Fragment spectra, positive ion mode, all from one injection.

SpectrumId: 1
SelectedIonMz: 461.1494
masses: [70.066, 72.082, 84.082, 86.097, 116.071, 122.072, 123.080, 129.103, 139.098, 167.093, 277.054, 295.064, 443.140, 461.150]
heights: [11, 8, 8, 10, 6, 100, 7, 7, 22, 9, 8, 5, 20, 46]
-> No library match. Formula candidates: C21H25N4O6S+ (score 0.32, explains 100%). Mass differences fit H2O to 443.140. By mass alone: 139.098 C6H11N4+, 122.072 C6H8N3+, 116.071 C5H10NO2+, 86.097 C5H12N+, 84.082 C5H10N+, 72.082 C4H10N+, 70.066 C4H8N+. Elutes at 9.1 min.

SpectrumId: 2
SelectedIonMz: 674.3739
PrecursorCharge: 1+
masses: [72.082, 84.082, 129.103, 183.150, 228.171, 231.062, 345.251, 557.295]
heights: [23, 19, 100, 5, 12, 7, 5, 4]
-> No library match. No confident formula. By mass alone: 84.082 C5H10N+, 72.082 C4H10N+. Often a marker: 84.082 (lysine or pipecolate immonium); isomers are possible. Elutes at 9.0 min.

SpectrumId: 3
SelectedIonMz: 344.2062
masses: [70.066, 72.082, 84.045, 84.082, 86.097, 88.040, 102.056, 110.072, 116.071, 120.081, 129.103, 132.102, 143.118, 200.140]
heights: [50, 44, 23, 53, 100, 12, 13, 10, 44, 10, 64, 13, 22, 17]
label: ["C4H8N+", "C4H10N+", "C4H6NO+", "C5H10N+", "C5H12N+", "C3H6NO2+", "C4H8NO2+", null, "C5H10NO2+", "C8H10N+", null, "C6H14NO2+", null, null]
-> Ion formula probably C17H30NO6+. Another ion of the same compound would help confirm this. Elutes at 9.0 min.

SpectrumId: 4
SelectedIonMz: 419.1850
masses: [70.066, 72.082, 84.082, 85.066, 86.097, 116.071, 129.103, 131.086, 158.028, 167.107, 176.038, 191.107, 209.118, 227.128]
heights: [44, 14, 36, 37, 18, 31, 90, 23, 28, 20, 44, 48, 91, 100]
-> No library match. Formula candidates: C18H31N2O7S+ (score 0.45, explains 94%). By mass alone: 131.086 C10H11+, 116.071 C5H10NO2+, 86.097 C5H12N+, 85.066 C5H9O+, 84.082 C5H10N+, 72.082 C4H10N+, 70.066 C4H8N+. Often a marker: 86.097 (leucine or isoleucine immonium), 84.082 (lysine or pipecolate immonium), 70.066 (proline immonium); isomers are possible. Elutes at 9.1 min.

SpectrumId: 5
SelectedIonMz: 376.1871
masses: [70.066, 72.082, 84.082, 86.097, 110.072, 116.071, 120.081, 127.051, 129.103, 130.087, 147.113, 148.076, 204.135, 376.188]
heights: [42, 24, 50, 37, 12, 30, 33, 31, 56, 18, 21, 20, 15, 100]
label: ["C4H8N+", "C4H10N+", "C5H10N+", "C5H12N+", "C5H8N3+", "C5H10NO2+", "C8H10N+", "C5H7N2O2+", "C6H13N2O+", "C6H12NO2+", "C6H15N2O2+", "C9H10NO+", "C8H18N3O3+ loss of C11H8O2", "C19H26N3O5+ (precursor)"]
-> Ion formula probably C19H26N3O5+. Elutes at 9.1 min.

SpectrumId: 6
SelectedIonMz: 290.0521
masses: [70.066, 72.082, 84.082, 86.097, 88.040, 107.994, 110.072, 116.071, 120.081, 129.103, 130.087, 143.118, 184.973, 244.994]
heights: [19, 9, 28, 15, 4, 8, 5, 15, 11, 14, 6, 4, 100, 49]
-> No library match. Formula candidates: C10H12NO9+ (score 0.84, explains 74%); C11H16NO4S2+ (score 0.12, explains 80%). Top candidate: [M+H]+ of C10H11NO9. Under C10H12NO9+: fragment formulas: 244.994 C8H5O9+, 107.994 CH2NO5+, 88.040 C3H6NO2+, 70.066 C4H8N+. Mass differences fit C2H7N to 244.994. Elutes at 9.1 min.

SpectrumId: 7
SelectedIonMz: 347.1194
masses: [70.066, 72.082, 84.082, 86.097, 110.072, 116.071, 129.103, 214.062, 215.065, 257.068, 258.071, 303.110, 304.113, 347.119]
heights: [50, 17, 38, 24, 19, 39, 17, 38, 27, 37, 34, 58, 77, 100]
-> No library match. No confident formula. By mass alone: 116.071 C5H10NO2+, 110.072 C5H8N3+, 86.097 C5H12N+, 84.082 C5H10N+, 72.082 C4H10N+, 70.066 C4H8N+. Often a marker: 110.072 (histidine immonium), 86.097 (leucine or isoleucine immonium), 84.082 (lysine or pipecolate immonium); isomers are possible. Elutes at 8.9 min.

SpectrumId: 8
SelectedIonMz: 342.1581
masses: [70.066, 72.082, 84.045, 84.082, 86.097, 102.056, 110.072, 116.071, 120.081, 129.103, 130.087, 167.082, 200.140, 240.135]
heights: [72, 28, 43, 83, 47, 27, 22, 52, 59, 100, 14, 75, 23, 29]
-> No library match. No confident formula. By mass alone: 120.081 C8H10N+, 116.071 C5H10NO2+, 110.072 C5H8N3+, 102.056 C4H8NO2+, 86.097 C5H12N+, 84.082 C5H10N+, 84.045 C4H6NO+, 72.082 C4H10N+, 70.066 C4H8N+. Often a marker: 120.081 (phenylalanine immonium), 110.072 (histidine immonium), 84.082 (lysine or pipecolate immonium); isomers are possible. Elutes at 8.9 min.

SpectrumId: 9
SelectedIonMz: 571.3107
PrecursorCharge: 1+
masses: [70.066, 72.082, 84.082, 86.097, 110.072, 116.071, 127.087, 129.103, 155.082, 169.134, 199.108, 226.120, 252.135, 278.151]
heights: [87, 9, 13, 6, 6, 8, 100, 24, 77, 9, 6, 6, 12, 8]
label: ["C4H8N+", "C4H10N+", "C5H10N+", "C5H12N+", "C5H8N3+", "C5H10NO2+", "C6H11N2O+", "C6H13N2O+", "C7H11N2O2+", "C9H17N2O+", "C9H15N2O3+", "C10H16N3O3+", "C12H18N3O3+", "C14H20N3O3+"]
-> Ion C25H43N6O9+, likely [M+H]+ of C25H42N6O9; structure open. Elutes at 8.9 min.
Chance of each structure for C25H42N6O9 [M+H]+: CC(C)C(NC(=O)C(NC(=O)C(NC(=O)C1CCCN1C(=O)C1CCCN1C(=O)CN)C(C)O)C(C)O)C(=O)O (in silico), p=0.15; something else, p=0.85

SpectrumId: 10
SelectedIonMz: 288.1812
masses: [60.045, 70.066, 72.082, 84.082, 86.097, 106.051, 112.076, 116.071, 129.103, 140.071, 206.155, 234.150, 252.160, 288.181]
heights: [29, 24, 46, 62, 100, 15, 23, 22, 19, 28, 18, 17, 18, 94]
label: ["C2H6NO+", "C4H8N+", "C4H10N+", "C5H10N+", "C5H12N+", "C3H8NO3+ loss of C11H18O2", "C6H10NO+ loss of C8H16O4", "C5H10NO2+ loss of C9H16O3", null, "C7H10NO2+ loss of C7H16O3", "C13H20NO+ loss of CH6O4", "C14H20NO2+ loss of 3 H2O", "C14H22NO3+ loss of 2 H2O", "C14H26NO5+ (precursor)"]
-> Ion C14H26NO5+, likely [M+H]+ of C14H25NO5; structure open. A better scan would help confirm this. Elutes at 9.1 min.

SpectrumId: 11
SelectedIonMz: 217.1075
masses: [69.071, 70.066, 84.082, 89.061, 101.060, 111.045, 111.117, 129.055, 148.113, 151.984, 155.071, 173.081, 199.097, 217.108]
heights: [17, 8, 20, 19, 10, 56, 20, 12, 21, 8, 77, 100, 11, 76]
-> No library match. No confident formula. Mass differences fit H2O to 199.097. By mass alone: 148.113 C10H14N+, 111.117 C8H15+, 111.045 C6H7O2+, 101.060 C5H9O2+, 89.061 C4H9O2+, 84.082 C5H10N+, 70.066 C4H8N+, 69.071 C5H9+. Often a marker: 89.061 (polyethylene glycol unit), 84.082 (lysine or pipecolate immonium); isomers are possible. Elutes at 9.1 min.

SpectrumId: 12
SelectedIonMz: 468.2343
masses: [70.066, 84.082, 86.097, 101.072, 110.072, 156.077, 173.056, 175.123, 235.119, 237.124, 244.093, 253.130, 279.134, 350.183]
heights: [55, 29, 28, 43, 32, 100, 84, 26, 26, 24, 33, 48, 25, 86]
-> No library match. Formula candidates: C22H34N3O8+ (score 0.15, explains 96%). By mass alone: 173.056 C6H9N2O4+, 156.077 C6H10N3O2+, 110.072 C5H8N3+, 101.072 C4H9N2O+, 86.097 C5H12N+, 84.082 C5H10N+, 70.066 C4H8N+. Often a marker: 110.072 (histidine immonium), 86.097 (leucine or isoleucine immonium), 84.082 (lysine or pipecolate immonium); isomers are possible. Elutes at 9.0 min.

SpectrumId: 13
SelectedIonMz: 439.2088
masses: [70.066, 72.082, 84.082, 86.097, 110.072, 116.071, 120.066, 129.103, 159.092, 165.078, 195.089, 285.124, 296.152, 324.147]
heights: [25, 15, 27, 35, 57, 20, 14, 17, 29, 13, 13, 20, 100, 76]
label: ["C4H8N+", "C4H10N+", "C5H10N+", "C5H12N+", "C5H8N3+", "C5H10NO2+", "C4H10NO3+", "C6H13N2O+", "C10H11N2+", "C7H9N4O+", "C8H11N4O2+", "C16H17N2O3+ loss of C6H10N4O", "C16H18N5O+ loss of C6H9NO3", "C17H18N5O2+ loss of C5H9NO2"]
-> Likely NC(Cc1cnc[nH]1)C(=O)NC(Cc1c[nH]c2ccccc12)C(=O)N1CCCC1C(=O)O or a close isomer (C22H26N6O4, [M+H]+). Elutes at 9.1 min.
Chance of each structure for C22H26N6O4 [M+H]+: NC(Cc1cnc[nH]1)C(=O)NC(Cc1c[nH]c2ccccc12)C(=O)N1CCCC1C(=O)O, p=0.75; NC(Cc1c[nH]c2ccccc12)C(=O)NC(Cc1cnc[nH]1)C(=O)N1CCCC1C(=O)O, p=0.05; something else, p=0.20

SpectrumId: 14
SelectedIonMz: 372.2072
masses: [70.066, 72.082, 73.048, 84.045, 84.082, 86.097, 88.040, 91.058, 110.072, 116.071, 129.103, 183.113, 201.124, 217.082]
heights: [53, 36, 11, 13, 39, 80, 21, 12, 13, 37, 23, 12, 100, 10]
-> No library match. Formula candidates: C16H30N5O3S+ (score 0.20, explains 87%). By mass alone: 116.071 C5H10NO2+, 110.072 C5H8N3+, 88.040 C3H6NO2+, 86.097 C5H12N+, 84.082 C5H10N+, 84.045 C4H6NO+, 72.082 C4H10N+, 70.066 C4H8N+. Often a marker: 86.097 (leucine or isoleucine immonium), 84.082 (lysine or pipecolate immonium), 70.066 (proline immonium); isomers are possible. Elutes at 9.0 min.

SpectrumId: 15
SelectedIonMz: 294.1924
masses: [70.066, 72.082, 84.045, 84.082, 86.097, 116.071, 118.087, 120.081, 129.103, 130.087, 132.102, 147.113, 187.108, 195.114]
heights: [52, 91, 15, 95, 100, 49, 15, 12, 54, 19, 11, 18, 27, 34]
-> Ion formula probably C13H28NO6+. A better scan would help confirm this. Elutes at 9.1 min.

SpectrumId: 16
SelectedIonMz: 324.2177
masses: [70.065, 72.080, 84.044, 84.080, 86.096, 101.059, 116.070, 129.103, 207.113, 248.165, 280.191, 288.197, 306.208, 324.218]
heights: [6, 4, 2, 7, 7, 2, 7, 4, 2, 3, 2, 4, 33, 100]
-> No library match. Formula candidates: C18H30NO4+ (score 0.95, explains 46%). Top candidate: [M+H]+ of C18H29NO4. Under C18H30NO4+: peaks explained: 306.208 C18H28NO3+, 288.197 C18H26NO2+, 280.191 C16H26NO3+, 248.165 C15H22NO2+, 84.044 C4H6NO+, 72.080 C4H10N+, 70.065 C4H8N+. Mass differences fit H2O to 306.208, 2 H2O to 288.197. Elutes at 9.0 min.

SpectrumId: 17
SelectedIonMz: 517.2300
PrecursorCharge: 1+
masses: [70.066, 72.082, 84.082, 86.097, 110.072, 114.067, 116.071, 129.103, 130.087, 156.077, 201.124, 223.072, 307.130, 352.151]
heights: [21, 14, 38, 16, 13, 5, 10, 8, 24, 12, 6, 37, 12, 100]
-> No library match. No confident formula. By mass alone: 156.077 C6H10N3O2+, 116.071 C5H10NO2+, 110.072 C5H8N3+, 86.097 C5H12N+, 84.082 C5H10N+, 72.082 C4H10N+, 70.066 C4H8N+. Often a marker: 86.097 (leucine or isoleucine immonium), 84.082 (lysine or pipecolate immonium), 70.066 (proline immonium); isomers are possible. Elutes at 9.1 min.

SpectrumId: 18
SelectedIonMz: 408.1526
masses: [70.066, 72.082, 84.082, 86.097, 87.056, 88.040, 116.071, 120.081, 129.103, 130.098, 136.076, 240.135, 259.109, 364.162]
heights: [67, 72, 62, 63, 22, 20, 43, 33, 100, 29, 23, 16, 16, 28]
label: ["C4H8N+", "C4H10N+", "C5H10N+", "C5H12N+", "C3H7N2O+", "C3H6NO2+", "C5H10NO2+", "C8H10N+", "C6H13N2O+", "C5H12N3O+", "C8H10NO+", "C11H18N3O3+ loss of C9H5NaO2", "C14H15N2O3+ loss of C6H8NNaO2", null]
-> Ion formula probably C20H23N3NaO5+. Another ion of the same compound would help confirm this. Elutes at 9.1 min.

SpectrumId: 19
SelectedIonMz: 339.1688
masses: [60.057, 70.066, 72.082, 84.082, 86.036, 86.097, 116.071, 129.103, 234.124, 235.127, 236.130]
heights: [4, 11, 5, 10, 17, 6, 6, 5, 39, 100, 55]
label: [null, "C4H8N+", "C4H10N+", "C5H10N+", null, "C5H12N+", "C5H10NO2+", "C6H13N2O+", "C12H16N3O2+ loss of C3H7NO3", null, "C13H18NO3+ loss of C2H5N3O2"]
-> Ion formula probably C15H23N4O5+. A better scan would help confirm this. Elutes at 9.1 min.

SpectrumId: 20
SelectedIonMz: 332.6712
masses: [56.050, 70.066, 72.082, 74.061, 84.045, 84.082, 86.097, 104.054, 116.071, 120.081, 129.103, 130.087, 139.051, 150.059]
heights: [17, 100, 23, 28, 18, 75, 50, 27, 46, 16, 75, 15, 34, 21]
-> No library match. No confident formula. By mass alone: 120.081 C8H10N+, 116.071 C5H10NO2+, 86.097 C5H12N+, 84.082 C5H10N+, 84.045 C4H6NO+, 74.061 C3H8NO+, 72.082 C4H10N+, 70.066 C4H8N+, 56.050 C3H6N+. Often a marker: 120.081 (phenylalanine immonium), 84.082 (lysine or pipecolate immonium), 84.045 (glutamate or glutamine fragment); isomers are possible. Elutes at 9.0 min.

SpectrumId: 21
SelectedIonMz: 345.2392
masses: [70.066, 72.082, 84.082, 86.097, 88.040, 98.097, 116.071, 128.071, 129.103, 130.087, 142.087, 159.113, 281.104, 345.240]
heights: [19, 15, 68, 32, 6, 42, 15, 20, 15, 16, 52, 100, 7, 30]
label: ["C4H8N+", "C4H10N+", "C5H10N+", "C5H12N+", "C3H6NO2+", "C6H12N+", "C5H10NO2+", "C6H10NO2+", "C6H13N2O+", "C6H12NO2+", "C7H12NO2+", "C7H15N2O2+ loss of C10H18O3", null, "C17H33N2O5+ (precursor)"]
-> Ion C17H33N2O5+, likely [M+H]+ of C17H32N2O5; structure open. A better scan would help confirm this. Elutes at 9.1 min.

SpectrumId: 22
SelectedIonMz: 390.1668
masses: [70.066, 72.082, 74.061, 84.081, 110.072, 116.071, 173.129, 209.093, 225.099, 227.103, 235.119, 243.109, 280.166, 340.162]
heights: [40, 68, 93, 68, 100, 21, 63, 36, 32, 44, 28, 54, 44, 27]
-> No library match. No confident formula. By mass alone: 116.071 C5H10NO2+, 110.072 C5H8N3+, 84.081 C5H10N+, 74.061 C3H8NO+, 72.082 C4H10N+, 70.066 C4H8N+. Often a marker: 110.072 (histidine immonium), 84.081 (lysine or pipecolate immonium), 70.066 (proline immonium); isomers are possible. Elutes at 9.1 min.

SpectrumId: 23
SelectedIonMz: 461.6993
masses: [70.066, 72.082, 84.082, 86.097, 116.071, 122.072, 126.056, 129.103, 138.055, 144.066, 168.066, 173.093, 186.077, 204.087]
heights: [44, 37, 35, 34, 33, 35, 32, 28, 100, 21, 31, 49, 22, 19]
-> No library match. No confident formula. By mass alone: 173.093 C7H13N2O3+, 144.066 C6H10NO3+, 122.072 C6H8N3+, 116.071 C5H10NO2+, 86.097 C5H12N+, 84.082 C5H10N+, 72.082 C4H10N+, 70.066 C4H8N+. Often a marker: 86.097 (leucine or isoleucine immonium), 84.082 (lysine or pipecolate immonium), 70.066 (proline immonium); isomers are possible. Elutes at 9.0 min.

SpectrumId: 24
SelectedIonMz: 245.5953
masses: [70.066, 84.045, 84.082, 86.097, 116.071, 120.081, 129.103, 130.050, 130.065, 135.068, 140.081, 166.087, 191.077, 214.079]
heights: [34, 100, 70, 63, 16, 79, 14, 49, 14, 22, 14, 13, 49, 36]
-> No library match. No confident formula. Elutes at 9.0 min.

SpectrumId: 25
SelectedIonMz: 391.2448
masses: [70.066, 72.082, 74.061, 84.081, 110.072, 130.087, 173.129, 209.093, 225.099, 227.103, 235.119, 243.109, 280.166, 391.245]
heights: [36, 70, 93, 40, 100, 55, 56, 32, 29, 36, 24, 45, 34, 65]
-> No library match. No confident formula. By mass alone: 110.072 C5H8N3+, 84.081 C5H10N+, 74.061 C3H8NO+, 72.082 C4H10N+, 70.066 C4H8N+. Often a marker: 110.072 (histidine immonium), 84.081 (lysine or pipecolate immonium), 70.066 (proline immonium); isomers are possible. Elutes at 9.1 min.

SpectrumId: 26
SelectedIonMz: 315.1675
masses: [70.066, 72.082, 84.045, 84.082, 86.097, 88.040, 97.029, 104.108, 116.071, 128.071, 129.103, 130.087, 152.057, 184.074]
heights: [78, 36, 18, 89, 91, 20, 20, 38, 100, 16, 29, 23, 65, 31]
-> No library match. Formula candidates: C13H23N4O5+ (score 0.21, explains 93%). By mass alone: 116.071 C5H10NO2+, 104.108 C5H14NO+, 97.029 C5H5O2+, 88.040 C3H6NO2+, 86.097 C5H12N+, 84.082 C5H10N+, 84.045 C4H6NO+, 72.082 C4H10N+, 70.066 C4H8N+. Often a marker: 104.108 (choline), 84.082 (lysine or pipecolate immonium), 84.045 (glutamate or glutamine fragment); isomers are possible. Elutes at 8.9 min.

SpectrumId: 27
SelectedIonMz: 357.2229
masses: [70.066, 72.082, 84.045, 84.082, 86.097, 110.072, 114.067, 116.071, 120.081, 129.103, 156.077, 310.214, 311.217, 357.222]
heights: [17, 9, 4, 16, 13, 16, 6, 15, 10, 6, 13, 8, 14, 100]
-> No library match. No confident formula. By mass alone: 156.077 C6H10N3O2+, 120.081 C8H10N+, 116.071 C5H10NO2+, 114.067 C4H8N3O+, 110.072 C5H8N3+, 86.097 C5H12N+, 84.082 C5H10N+, 84.045 C4H6NO+, 72.082 C4H10N+, 70.066 C4H8N+. Often a marker: 120.081 (phenylalanine immonium), 110.072 (histidine immonium), 86.097 (leucine or isoleucine immonium); isomers are possible. Elutes at 9.0 min.

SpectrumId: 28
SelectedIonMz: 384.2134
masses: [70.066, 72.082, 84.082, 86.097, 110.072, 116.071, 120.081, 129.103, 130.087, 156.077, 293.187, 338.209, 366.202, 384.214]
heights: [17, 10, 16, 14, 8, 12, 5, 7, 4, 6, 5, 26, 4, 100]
label: ["C4H8N+", "C4H10N+", "C5H10N+", "C5H12N+", "C5H8N3+", "C5H10NO2+", "C8H10N+", "C6H13N2O+", "C6H12NO2+", "C6H10N3O2+", "C16H25N2O3+ loss of C2H5NO3", "C17H28N3O4+ loss of CH2O2", null, "C18H30N3O6+ (precursor)"]
-> Tentatively CCCNC(=O)C1OC1C(=O)NC(C(=O)N1CCCC1C(=O)O)C(C)CC or a related isomer (C18H29N3O6, [M+H]+). Elutes at 9.1 min.
Chance of each structure for C18H29N3O6 [M+H]+: CCCNC(=O)C1OC1C(=O)NC(C(=O)N1CCCC1C(=O)O)C(C)CC, p=0.16; something else, p=0.84

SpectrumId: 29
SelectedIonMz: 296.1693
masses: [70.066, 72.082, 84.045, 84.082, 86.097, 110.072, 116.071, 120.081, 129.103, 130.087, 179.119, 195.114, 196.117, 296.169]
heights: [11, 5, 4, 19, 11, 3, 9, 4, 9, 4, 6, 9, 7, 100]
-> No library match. Formula candidates: C16H26NO2S+ (score 0.10, explains 67%). By mass alone: 120.081 C8H10N+, 116.071 C5H10NO2+, 110.072 C5H8N3+, 86.097 C5H12N+, 84.082 C5H10N+, 84.045 C4H6NO+, 72.082 C4H10N+, 70.066 C4H8N+. Often a marker: 120.081 (phenylalanine immonium), 110.072 (histidine immonium), 86.097 (leucine or isoleucine immonium); isomers are possible. Elutes at 9.1 min.

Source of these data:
Sample origin: Mus musculus
Mass spectrometer: Q-Exactive
Study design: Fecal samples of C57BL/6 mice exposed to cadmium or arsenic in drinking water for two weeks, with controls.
This injection: method: nanoLC Q-Exactive positive DDA; medium: drinking water; strain: C57BL/6; time: 2 weeks exposure; material: feces
Dataset: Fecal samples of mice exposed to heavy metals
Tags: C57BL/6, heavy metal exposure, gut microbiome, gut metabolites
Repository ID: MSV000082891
